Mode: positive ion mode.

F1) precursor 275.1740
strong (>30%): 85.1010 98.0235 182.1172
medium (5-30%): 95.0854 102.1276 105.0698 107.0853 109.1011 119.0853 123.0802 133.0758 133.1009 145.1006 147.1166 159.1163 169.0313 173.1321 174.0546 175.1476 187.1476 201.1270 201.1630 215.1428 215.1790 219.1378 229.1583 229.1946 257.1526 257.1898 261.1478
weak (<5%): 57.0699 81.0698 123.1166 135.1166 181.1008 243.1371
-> Ion C16H23N2O2+, likely [M+H]+ of C16H22N2O2; structure open. (p = 0.80). Elutes at 1111 s.
Chance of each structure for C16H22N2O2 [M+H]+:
  N'-(3,3-dimethylbutan-2-yl)-N-phenylbut-2-enediamide, CC(NC(=O)C=CC(=O)Nc1ccccc1)C(C)(C)C: 0.11
  something else: 0.89
Peak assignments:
  57.0699: C4H9+
  81.0698: C6H9+
  85.1010: C6H13+
  95.0854: C7H11+
  98.0235: C4H4NO2+
  102.1276: C6H16N+
  105.0698: C8H9+
  107.0853: C8H11+
  109.1011: C8H13+
  119.0853: C9H11+
  123.0802: C8H11O+
  123.1166: C9H15+
  133.0758: C8H9N2+
  133.1009: C10H13+
  135.1166: C10H15+
  145.1006: C11H13+
  147.1166: C11H15+
  159.1163: C12H15+
  173.1321: C13H17+
  174.0546: C10H8NO2+
  175.1476: C13H19+
  181.1008: C14H13+ loss of C2H10N2O2
  182.1172: C10H16NO2+ loss of C6H7N
  187.1476: C14H19+ loss of C2H4N2O2
  201.1270: C14H17O+ loss of C2H6N2O
  201.1630: C15H21+ loss of CH2N2O2
  215.1428: C15H19O+ loss of CH4N2O
  219.1378: C14H19O2+ loss of C2H4N2

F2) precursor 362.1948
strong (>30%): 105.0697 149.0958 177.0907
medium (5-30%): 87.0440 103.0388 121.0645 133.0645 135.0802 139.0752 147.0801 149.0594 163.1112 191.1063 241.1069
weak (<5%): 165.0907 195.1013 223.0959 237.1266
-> Ion C20H28NO5+, likely [M+NH4]+ of C20H24O5; structure open. (p = 0.82). Elutes at 1111 s.
Peak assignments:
  87.0440: C4H7O2+
  103.0388: C4H7O3+
  105.0697: C8H9+
  121.0645: C8H9O+
  133.0645: C9H9O+
  135.0802: C9H11O+
  139.0752: C8H11O2+
  147.0801: C10H11O+
  149.0594: C9H9O2+
  149.0958: C10H13O+
  163.1112: C11H15O+
  177.0907: C11H13O2+
  191.1063: C12H15O2+
  195.1013: C11H15O3+
  241.1069: C12H17O5+

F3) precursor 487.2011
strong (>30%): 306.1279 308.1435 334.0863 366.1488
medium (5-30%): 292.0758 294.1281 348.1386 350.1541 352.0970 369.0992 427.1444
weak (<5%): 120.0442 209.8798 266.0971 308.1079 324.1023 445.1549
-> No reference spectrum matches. Candidate ion formulas, none certain: C32H27N2O3+ (90% of fragment height). Elutes at 1110 s.

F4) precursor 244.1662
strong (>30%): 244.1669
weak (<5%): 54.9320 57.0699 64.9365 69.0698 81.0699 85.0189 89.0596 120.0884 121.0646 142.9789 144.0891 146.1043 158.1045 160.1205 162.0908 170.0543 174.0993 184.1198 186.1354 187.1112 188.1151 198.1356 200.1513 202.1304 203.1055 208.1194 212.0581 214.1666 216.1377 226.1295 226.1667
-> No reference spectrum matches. No confident formula. By mass alone: 89.0596 C4H9O2+, 81.0699 C6H9+, 69.0698 C5H9+, 57.0699 C4H9+. Possible markers: 89.0596 (polyethylene glycol unit). Elutes at 1110 s.

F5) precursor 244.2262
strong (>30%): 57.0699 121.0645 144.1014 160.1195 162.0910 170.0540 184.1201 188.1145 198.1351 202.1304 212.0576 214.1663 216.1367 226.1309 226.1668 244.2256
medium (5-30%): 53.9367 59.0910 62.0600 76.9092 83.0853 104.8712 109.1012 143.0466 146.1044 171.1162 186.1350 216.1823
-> Tentative composition C14H30NO2+. Elutes at 1110 s.

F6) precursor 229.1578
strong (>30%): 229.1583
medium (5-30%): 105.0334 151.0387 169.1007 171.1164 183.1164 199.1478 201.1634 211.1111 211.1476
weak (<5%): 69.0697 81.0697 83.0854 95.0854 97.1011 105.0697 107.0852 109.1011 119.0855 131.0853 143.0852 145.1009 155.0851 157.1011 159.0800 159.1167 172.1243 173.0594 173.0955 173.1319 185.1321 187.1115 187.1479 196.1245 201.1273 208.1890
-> Tentative composition C16H21O+. (p = 0.84). Elutes at 1111 s.
Peak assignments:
  69.0697: C5H9+
  81.0697: C6H9+
  83.0854: C6H11+
  95.0854: C7H11+
  97.1011: C7H13+
  105.0334: C7H5O+
  105.0697: C8H9+
  107.0852: C8H11+
  109.1011: C8H13+
  119.0855: C9H11+
  131.0853: C10H11+ loss of C6H10O
  143.0852: C11H11+ loss of C5H10O
  145.1009: C11H13+ loss of C5H8O
  155.0851: C12H11+ loss of C4H10O
  157.1011: C12H13+ loss of C4H8O
  159.0800: C11H11O+ loss of C5H10
  159.1167: C12H15+ loss of C4H6O
  169.1007: C13H13+ loss of C3H8O
  171.1164: C13H15+ loss of C3H6O
  172.1243: C13H16+•
  173.0955: C12H13O+ loss of C4H8
  173.1319: C13H17+ loss of C3H4O
  183.1164: C14H15+ loss of C2H6O
  185.1321: C14H17+ loss of C2H4O
  187.1115: C13H15O+ loss of C3H6
  187.1479: C14H19+ loss of C2H2O
  196.1245: C15H16+•
  199.1478: C15H19+ loss of CH2O
  201.1273: C14H17O+ loss of C2H4
  201.1634: C15H21+ loss of CO
  211.1476: C16H19+ loss of H2O
  229.1583: C16H21O+ (precursor)

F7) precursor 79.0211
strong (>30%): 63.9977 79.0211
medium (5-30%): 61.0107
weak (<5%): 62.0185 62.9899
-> C2H6OS, seen as [M+H]+; assigned to Dimethyl sulfoxide, C[S+](C)[O-]. (p = 0.90). Elutes at 1109 s.
Chance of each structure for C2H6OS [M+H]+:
  Dimethyl sulfoxide, C[S+](C)[O-]: 0.90
  something else: 0.10
Peak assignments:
  61.0107: C2H5S+ loss of H2O
  79.0211: C2H7OS+ (precursor)

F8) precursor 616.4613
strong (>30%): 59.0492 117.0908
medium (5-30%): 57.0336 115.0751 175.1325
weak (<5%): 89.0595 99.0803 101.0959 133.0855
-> [M+NH4]+ of C30H62O11, probably PPG (10), CC(O)COC(C)COC(C)COC(C)COC(C)COC(C)COC(C)COC(C)COC(C)COC(C)CO. Class: Organooxygen compounds. (p = 0.81). Elutes at 1112 s.
Chance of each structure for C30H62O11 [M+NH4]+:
  PPG (10), CC(O)COC(C)COC(C)COC(C)COC(C)COC(C)COC(C)COC(C)COC(C)COC(C)CO: 0.81
  CC(O)COC(C)COC(C)COC(C)COC(C)COCC(C)OCC(C)OCC(C)OCC(C)OCC(C)O: 0.06
  something else: 0.13
Peak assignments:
  57.0336: C3H5O+
  59.0492: C3H7O+
  115.0751: C6H11O2+
  117.0908: C6H13O2+
  175.1325: C9H19O3+

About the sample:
Acquired on: Q Exactive HF
Sample: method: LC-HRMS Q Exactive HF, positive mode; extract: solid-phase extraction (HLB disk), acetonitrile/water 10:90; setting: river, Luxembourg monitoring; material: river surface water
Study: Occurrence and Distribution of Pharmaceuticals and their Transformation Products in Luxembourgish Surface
